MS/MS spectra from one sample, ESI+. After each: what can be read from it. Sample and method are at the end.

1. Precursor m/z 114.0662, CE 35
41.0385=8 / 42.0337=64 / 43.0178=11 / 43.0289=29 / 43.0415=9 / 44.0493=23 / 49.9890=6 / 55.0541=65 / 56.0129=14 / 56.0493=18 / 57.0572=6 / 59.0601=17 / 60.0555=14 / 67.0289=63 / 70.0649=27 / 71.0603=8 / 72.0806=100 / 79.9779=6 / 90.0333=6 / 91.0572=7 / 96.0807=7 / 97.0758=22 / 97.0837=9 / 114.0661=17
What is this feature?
Likely formula C4H7N3O ([M+H]+, ion C4H8N3O+). The spectrum may be mixed. Retention 15.1 min.
Annotated peaks: 41.0385: C3H5+ loss of CH3N3O; 42.0337: C2H4N+ loss of C2H4N2O; 43.0178: C2H3O+ loss of C2H5N3; 44.0493: C2H6N+ loss of C2H2N2O; 56.0129: C2H2NO+ loss of C2H6N2; 56.0493: C3H6N+ loss of CH2N2O; 59.0601: C2H7N2+ loss of C2HNO; 67.0289: C3H3N2+ loss of CH5NO; 71.0603: C3H7N2+ loss of HNCO; 114.0661: C4H8N3O+ precursor

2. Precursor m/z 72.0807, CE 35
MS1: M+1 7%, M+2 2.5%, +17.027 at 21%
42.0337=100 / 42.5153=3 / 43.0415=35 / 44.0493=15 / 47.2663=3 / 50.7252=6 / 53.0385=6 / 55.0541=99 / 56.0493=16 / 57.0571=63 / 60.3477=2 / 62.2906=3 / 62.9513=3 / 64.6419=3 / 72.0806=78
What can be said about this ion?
Likely formula C4H9N ([M+H]+, ion C4H10N+). Retention 15.0 min.
Annotated peaks: 42.0337: C2H4N+ loss of C2H6; 44.0493: C2H6N+ loss of C2H4; 55.0541: C4H7+ loss of NH3; 56.0493: C3H6N+ loss of CH4; 72.0806: C4H10N+ precursor

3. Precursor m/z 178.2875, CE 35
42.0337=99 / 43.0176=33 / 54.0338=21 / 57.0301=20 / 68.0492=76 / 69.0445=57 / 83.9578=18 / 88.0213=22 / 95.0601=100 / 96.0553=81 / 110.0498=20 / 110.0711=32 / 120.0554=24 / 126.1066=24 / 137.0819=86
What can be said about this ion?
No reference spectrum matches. No formula scored well. Retention 15.0 min.

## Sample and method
Source: Homo sapiens
Acquired on: Thermo Orbitrap Fusion Lumos Tribrid
Method: HILIC positive mode
Health: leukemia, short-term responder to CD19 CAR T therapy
Material: CAR-T cells
Treatment: rapamycin (mTOR inhibitor)
Run details: outcome: Short term responders
Data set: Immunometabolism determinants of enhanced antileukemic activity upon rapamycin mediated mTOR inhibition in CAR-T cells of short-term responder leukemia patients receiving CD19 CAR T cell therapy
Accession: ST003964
